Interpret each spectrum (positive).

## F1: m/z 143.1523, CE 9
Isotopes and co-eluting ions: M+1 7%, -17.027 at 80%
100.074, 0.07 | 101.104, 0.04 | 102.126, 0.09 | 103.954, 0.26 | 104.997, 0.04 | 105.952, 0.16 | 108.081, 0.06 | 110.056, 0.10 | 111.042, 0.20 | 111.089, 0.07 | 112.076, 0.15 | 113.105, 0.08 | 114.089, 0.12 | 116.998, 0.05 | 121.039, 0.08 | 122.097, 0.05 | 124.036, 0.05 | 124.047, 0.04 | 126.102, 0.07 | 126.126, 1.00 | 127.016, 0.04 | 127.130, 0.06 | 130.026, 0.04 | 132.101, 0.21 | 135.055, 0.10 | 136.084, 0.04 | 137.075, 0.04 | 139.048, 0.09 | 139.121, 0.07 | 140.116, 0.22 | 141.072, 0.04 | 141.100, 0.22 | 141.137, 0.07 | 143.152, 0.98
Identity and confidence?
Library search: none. No formula scored well. Losses from the precursor: NH3 to 126.126. By mass alone: 141.137 C8H17N2+, 126.126 C8H16N+. Elutes at 22.4 min.

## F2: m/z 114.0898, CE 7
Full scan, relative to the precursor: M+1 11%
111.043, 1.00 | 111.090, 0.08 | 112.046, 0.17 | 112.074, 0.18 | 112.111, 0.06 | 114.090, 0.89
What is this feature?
The ion is C6H12NO+. Possibly formed in the source. Elutes at 22.6 min.

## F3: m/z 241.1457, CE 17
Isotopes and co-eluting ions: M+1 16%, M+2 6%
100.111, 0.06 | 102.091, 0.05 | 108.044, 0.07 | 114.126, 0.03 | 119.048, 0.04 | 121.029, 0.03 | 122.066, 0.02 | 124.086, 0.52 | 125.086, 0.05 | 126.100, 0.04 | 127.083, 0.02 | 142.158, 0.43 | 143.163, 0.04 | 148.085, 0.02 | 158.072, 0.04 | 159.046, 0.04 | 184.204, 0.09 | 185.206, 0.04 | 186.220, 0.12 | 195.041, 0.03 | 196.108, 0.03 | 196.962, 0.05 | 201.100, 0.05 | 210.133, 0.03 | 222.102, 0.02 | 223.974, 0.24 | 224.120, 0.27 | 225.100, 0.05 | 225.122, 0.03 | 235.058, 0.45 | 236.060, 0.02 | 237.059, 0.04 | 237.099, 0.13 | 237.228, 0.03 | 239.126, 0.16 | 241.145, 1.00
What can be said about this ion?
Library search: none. No formula scored well. Losses from the precursor: NH3 to 224.120. By mass alone: 124.086 C6H10N3+, 114.126 C7H16N+, 100.111 C6H14N+. Elutes at 22.4 min.

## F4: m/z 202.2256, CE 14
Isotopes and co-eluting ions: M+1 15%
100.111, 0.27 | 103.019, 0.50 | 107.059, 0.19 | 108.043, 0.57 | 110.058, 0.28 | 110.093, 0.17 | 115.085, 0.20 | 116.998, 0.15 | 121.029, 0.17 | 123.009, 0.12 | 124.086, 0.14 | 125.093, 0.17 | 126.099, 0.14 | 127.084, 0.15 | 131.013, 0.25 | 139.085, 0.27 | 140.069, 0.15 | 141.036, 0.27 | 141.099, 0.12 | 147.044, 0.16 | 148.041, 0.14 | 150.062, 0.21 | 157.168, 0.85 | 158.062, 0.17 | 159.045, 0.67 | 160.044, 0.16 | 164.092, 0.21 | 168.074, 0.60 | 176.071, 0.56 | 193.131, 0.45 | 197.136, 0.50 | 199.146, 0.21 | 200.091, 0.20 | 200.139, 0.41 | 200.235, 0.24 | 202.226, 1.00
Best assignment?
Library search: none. No formula scored well. Losses from the precursor: C2H7N to 157.168. By mass alone: 157.168 C9H21N2+, 100.111 C6H14N+. Elutes at 22.4 min.

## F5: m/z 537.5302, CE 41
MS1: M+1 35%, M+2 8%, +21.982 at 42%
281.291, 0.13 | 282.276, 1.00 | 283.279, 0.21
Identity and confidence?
Tentatively N-[2-(hexadecanoylamino)ethyl]hexadecanamide, CCCCCCCCCCCCCCCC(=O)NCCNC(=O)CCCCCCCCCCCCCCC or a related isomer (C34H68N2O2, [M+H]+). Class: Fatty Acyls. This scan alone may not settle the call. Elutes at 22.3 min.
Possible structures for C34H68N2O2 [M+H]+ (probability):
  N-[2-(hexadecanoylamino)ethyl]hexadecanamide, CCCCCCCCCCCCCCCC(=O)NCCNC(=O)CCCCCCCCCCCCCCC: 61%
  2-hexyl-N-[2-(2-hexyldecanoylamino)ethyl]decanamide, CCCCCCCCC(CCCCCC)C(=O)NCCNC(=O)C(CCCCCC)CCCCCCCC: 3%
  none of these: 36%
Peaks:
  282.276 C18H36NO+

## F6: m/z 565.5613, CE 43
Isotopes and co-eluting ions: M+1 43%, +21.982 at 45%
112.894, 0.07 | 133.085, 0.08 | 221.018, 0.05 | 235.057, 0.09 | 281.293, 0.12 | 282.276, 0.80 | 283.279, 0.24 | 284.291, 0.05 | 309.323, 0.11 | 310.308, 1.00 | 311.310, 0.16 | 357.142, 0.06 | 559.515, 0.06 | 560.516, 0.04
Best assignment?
Tentatively N-[2-(hexadecanoylamino)ethyl]octadecanamide, CCCCCCCCCCCCCCCCCC(=O)NCCNC(=O)CCCCCCCCCCCCCCC or a related isomer (C36H72N2O2, [M+H]+). Class: Fatty Acyls. Elutes at 22.3 min.
Possible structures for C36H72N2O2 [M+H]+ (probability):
  N-[2-(hexadecanoylamino)ethyl]octadecanamide, CCCCCCCCCCCCCCCCCC(=O)NCCNC(=O)CCCCCCCCCCCCCCC: 65%
  none of these: 35%
Peaks:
  310.308 C20H40NO+
  309.323 C20H41N2+
  284.291 C18H38NO+
  282.276 C18H36NO+
  281.293 C18H37N2+

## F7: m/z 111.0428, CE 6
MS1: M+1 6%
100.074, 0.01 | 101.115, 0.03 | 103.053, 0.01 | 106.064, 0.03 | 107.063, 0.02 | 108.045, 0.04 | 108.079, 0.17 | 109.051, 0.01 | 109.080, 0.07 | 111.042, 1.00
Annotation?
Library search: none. No formula scored well. Elutes at 22.2 min.

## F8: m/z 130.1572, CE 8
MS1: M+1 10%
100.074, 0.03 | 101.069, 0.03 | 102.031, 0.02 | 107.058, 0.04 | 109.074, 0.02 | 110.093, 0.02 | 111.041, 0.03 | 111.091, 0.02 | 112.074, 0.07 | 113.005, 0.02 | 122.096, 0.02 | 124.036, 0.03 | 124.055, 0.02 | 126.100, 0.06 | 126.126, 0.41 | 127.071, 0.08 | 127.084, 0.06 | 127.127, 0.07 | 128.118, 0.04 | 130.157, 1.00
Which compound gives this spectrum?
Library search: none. No formula scored well. Elutes at 22.3 min.

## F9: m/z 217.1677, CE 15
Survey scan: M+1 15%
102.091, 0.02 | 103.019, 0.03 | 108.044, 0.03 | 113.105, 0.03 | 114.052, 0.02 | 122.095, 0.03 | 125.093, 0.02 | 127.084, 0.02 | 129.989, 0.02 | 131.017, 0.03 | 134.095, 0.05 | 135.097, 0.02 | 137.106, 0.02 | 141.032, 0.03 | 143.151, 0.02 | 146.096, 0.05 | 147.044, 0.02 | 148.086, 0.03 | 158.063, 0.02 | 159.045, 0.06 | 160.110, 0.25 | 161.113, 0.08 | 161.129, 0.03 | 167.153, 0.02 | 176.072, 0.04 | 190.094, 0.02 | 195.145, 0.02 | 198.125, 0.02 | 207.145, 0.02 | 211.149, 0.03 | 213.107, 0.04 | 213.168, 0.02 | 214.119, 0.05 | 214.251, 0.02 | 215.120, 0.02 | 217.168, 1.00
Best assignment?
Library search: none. No formula scored well. By mass alone: 167.153 C10H19N2+, 160.110 C11H14N+, 146.096 C10H12N+, 137.106 C8H13N2+, 134.095 C9H12N+, 122.095 C8H12N+. Elutes at 22.5 min.

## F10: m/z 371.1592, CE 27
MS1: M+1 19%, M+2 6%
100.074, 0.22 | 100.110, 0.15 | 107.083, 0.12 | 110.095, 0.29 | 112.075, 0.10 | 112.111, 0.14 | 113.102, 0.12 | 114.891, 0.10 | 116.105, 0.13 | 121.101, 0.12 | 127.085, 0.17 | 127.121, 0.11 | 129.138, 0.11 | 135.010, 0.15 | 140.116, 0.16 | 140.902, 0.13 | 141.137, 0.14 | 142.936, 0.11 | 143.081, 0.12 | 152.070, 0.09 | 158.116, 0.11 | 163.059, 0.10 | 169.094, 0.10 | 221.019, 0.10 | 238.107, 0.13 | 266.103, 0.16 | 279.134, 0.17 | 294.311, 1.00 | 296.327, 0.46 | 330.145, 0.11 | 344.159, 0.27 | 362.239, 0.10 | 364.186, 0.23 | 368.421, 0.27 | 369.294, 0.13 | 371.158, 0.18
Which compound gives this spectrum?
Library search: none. No formula scored well. By mass alone: 152.070 C8H10NO2+, 141.137 C8H17N2+, 129.138 C7H17N2+, 127.121 C7H15N2+, 121.101 C9H13+, 112.111 C7H14N+, 110.095 C7H12N+, 100.110 C6H14N+. Elutes at 22.3 min.

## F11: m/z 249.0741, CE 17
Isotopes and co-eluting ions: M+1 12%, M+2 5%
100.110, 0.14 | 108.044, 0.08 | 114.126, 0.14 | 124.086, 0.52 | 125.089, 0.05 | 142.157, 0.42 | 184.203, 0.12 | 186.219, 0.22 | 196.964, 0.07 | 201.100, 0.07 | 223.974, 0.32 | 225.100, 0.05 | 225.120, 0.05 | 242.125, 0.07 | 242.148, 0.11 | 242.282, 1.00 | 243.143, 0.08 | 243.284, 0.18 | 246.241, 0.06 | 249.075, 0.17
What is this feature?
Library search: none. No formula scored well. By mass alone: 108.044 C6H6NO+. Elutes at 22.3 min.

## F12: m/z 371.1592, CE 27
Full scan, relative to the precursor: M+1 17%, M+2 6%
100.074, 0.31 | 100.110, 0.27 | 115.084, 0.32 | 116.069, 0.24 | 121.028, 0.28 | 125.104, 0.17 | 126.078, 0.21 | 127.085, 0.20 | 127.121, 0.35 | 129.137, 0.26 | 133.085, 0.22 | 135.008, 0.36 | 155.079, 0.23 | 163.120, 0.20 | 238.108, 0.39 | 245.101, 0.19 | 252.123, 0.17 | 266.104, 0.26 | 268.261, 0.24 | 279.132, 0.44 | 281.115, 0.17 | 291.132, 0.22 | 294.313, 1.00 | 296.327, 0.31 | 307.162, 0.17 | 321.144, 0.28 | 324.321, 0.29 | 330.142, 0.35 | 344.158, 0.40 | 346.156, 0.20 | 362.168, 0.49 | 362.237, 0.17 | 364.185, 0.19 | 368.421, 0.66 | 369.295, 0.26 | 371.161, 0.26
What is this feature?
Best ion formula, uncertain: C25H23O3+. Possibly formed in the source. Some main peaks are unassigned, so the spectrum may be mixed. Elutes at 22.7 min.

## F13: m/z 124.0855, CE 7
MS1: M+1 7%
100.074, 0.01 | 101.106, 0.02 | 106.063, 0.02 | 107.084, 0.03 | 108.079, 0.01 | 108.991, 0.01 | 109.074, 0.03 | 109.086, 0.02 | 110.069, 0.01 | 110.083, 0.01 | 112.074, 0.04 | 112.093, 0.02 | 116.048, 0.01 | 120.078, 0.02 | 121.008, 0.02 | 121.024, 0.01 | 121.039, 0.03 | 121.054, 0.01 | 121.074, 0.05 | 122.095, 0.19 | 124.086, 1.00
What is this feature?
Best ion formula, uncertain: C6H10N3+. This spectrum alone may not be enough to confirm it. Elutes at 22.7 min.

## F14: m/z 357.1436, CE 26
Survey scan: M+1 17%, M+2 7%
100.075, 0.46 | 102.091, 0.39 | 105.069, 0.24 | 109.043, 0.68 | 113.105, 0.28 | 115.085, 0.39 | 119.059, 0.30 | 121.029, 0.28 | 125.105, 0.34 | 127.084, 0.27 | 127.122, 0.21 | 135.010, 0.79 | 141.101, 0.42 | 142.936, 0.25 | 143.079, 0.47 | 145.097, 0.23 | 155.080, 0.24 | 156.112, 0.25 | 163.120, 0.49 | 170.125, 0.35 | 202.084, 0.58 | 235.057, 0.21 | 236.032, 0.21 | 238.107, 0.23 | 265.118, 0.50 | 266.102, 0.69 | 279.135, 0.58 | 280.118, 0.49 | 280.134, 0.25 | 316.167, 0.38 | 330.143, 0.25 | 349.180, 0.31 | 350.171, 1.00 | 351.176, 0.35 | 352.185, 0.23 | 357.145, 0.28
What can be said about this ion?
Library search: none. No formula scored well. By mass alone: 127.122 C7H15N2+, 119.059 C7H7N2+, 115.085 C5H11N2O+, 113.105 C6H13N2+, 105.069 C8H9+. Elutes at 22.3 min.

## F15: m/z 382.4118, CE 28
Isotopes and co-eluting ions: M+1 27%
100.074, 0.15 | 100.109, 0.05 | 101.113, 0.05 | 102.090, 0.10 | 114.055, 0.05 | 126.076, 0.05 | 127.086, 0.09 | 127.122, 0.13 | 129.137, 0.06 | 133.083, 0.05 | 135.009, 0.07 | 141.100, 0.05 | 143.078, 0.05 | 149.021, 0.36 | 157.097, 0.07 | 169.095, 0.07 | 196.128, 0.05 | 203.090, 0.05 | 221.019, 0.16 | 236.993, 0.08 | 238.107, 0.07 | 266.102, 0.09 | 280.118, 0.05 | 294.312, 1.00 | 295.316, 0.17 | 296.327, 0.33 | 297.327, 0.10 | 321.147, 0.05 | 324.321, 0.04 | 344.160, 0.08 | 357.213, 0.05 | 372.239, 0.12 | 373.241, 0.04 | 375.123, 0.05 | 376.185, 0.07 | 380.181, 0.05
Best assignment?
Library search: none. No formula scored well. By mass alone: 129.137 C7H17N2+, 127.122 C7H15N2+, 127.086 C6H11N2O+. Elutes at 22.2 min.

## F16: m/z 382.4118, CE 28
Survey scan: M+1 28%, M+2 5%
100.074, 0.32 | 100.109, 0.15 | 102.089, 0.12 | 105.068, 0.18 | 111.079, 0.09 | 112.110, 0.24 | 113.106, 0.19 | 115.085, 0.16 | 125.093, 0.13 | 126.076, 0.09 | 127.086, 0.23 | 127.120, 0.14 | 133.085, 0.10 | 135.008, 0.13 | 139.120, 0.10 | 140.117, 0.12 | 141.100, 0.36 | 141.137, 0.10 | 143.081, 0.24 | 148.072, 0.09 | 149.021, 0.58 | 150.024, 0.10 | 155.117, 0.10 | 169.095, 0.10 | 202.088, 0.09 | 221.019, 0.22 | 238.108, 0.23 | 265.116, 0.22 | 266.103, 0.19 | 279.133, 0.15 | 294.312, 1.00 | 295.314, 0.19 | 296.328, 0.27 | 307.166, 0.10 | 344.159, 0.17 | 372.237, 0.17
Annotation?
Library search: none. No formula scored well. By mass alone: 155.117 C8H15N2O+, 141.137 C8H17N2+, 127.086 C6H11N2O+, 115.085 C5H11N2O+, 113.106 C6H13N2+, 105.068 C8H9+. Elutes at 22.6 min.

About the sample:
Species: Homo sapiens
Mass spectrometer: Agilent 6550 QTOF
Method: HILIC positive mode
Material: follicular fluid
Run details: sample source: Follicular fluid; fertility status: Control
Study: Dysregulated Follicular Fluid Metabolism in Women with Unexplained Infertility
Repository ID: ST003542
